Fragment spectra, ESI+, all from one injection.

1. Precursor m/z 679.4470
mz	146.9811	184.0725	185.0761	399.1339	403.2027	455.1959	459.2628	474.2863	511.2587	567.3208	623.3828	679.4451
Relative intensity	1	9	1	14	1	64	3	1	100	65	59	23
ion	-	-	-	C22H24O5P+	-	C26H32O5P+	-	-	C30H40O5P+	C34H48O5P+	C38H56O5P+	precursor
Result: Likely formula C42H63O5P ([M+H]+, ion C42H64O5P+). Likely class: Organic phosphoric acids and derivatives. Confidence 0.81. Observed at 2461 s.

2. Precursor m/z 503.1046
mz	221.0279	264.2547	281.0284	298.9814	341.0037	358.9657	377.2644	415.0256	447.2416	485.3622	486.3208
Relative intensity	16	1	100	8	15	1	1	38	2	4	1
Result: Likely siloxane background ion. This scan alone may not settle the call. Confidence 0.93. Observed at 2476 s.

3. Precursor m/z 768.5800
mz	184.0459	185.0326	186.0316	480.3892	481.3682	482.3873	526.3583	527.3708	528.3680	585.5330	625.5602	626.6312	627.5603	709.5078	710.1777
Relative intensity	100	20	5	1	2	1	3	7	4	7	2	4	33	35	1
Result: Losses from the precursor: C3H9N to 709.5078, C2H8NO4P to 627.5603. Observed at 2449 s.

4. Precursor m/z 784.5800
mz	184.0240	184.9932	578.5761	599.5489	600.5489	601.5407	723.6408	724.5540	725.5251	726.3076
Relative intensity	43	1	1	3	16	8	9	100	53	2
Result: Tentative composition C44H83NO8P+. This scan alone may not settle the call. Some main peaks are unassigned, so the spectrum may be mixed. Observed at 2575 s.

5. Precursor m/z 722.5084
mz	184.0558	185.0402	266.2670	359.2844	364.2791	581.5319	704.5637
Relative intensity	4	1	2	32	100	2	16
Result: Tentative composition C41H73NO7P+. Observed at 2380 s.

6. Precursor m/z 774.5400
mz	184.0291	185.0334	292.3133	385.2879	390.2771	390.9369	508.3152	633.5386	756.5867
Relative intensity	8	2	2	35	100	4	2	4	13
ion	-	-	-	C29H37+	C27H36NO+	-	-	-	-
Result: Tentative composition C45H77NO7P+. This scan alone may not settle the call. Confidence 0.81. Observed at 2483 s.

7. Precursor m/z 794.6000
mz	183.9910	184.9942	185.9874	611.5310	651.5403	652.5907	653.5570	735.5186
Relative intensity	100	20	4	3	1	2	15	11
ion	C7H5O4P+•	-	-	-	-	-	-	-
Result: Tentative composition C46H85NO7P+. Confidence 0.51. Observed at 2420 s.

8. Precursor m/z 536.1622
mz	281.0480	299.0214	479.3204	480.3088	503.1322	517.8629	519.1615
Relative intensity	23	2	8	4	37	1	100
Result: Likely siloxane background ion. This scan alone may not settle the call. Confidence 0.93. Observed at 2522 s.

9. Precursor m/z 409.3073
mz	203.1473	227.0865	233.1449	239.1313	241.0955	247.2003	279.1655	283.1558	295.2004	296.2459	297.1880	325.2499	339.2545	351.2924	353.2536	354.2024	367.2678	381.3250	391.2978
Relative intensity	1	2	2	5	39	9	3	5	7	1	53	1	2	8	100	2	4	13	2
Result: Tentative composition C28H41O2+. This scan alone may not settle the call. Some main peaks are unassigned, so the spectrum may be mixed. Observed at 2441 s.

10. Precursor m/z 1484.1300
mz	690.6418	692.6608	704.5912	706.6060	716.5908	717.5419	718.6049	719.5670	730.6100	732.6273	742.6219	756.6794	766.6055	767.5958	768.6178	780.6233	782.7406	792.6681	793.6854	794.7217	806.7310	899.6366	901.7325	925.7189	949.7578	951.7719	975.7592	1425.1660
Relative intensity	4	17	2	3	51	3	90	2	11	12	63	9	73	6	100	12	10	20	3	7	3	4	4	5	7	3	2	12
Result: Tentative composition C84H161N2O14P2+. This ion alone may not settle the call. Some main peaks are unassigned, so the spectrum may be mixed. Observed at 2517 s.

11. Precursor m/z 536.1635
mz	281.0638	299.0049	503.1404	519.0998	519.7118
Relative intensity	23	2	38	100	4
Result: Likely siloxane background ion. This scan alone may not settle the call. Confidence 0.93. Observed at 2459 s.

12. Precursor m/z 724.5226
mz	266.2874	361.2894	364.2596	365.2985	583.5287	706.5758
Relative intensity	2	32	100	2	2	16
ion	-	-	C18H39NO4P+	-	-	-
Result: Tentative composition C41H75NO7P+. Likely class: Glycerophospholipids. Confidence 0.82. Observed at 2528 s.

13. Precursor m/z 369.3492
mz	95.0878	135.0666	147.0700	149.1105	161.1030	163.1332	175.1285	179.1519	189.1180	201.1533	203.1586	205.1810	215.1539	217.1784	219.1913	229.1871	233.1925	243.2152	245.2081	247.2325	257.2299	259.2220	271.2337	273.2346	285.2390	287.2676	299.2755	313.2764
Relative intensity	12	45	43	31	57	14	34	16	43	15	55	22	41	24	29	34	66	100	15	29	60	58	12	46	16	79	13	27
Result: Tentative composition C27H45+. This scan alone may not settle the call. Some main peaks are unassigned, so the spectrum may be mixed. Observed at 2397 s.

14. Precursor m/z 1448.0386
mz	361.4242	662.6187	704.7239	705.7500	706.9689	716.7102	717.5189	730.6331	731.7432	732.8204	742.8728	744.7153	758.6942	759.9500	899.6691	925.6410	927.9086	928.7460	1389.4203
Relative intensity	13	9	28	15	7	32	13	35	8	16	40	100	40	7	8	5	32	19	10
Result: Tentative composition C82H149N2O14P2+. This ion alone may not settle the call. Some main peaks are unassigned, so the spectrum may be mixed. Observed at 2566 s.

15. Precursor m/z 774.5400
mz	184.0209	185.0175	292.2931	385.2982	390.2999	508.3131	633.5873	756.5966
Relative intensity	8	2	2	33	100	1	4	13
ion	-	-	-	-	C24H40NO3+	-	-	-
Result: The ion is C45H77NO7P+. Likely class: Glycerophospholipids. This scan alone may not settle the call. Confidence 0.97. Observed at 2546 s.

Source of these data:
Organism or sample type: Homo sapiens
Instrument: LTQ Orbitrap Velos
Preparation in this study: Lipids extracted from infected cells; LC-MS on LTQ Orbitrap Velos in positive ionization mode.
Run details: material: cells; treatment: icSARS-CoV delta ORF6 mutant infection; time: 36 h post-infection; method: lipidomics, positive ionization, LTQ Orbitrap Velos; dose: MOI 5; strain: 2B4
Dataset: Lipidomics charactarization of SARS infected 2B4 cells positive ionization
